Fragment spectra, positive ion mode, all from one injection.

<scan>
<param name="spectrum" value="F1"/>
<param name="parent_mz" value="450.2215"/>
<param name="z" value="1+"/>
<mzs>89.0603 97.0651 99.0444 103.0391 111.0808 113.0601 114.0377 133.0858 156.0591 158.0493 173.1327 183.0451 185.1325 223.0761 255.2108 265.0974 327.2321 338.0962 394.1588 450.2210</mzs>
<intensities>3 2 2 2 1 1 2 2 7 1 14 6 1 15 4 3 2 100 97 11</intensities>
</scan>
By mass alone: 173.1327 C13H17+. Ranked ion formulas (unconfirmed): C26H32N3O2S+ (score 0.23, explains 90%). Eluted at 642 s.

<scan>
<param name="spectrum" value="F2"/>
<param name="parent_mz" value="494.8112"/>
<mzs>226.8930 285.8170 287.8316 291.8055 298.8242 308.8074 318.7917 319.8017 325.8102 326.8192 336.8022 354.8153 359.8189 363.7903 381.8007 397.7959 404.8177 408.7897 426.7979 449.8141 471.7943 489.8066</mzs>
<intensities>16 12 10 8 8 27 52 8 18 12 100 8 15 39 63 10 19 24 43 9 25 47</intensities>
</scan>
Likely inorganic or metal-containing ion. (p = 0.80). Eluted at 762 s.

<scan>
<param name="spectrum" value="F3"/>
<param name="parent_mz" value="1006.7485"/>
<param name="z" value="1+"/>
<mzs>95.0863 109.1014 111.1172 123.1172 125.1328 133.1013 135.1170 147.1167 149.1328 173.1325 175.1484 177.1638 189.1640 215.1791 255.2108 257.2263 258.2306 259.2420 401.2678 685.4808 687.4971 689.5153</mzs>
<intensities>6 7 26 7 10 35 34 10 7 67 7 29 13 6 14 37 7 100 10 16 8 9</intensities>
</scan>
By mass alone: 135.1170 C10H15+, 133.1013 C10H13+, 111.1172 C8H15+. Eluted at 783 s.
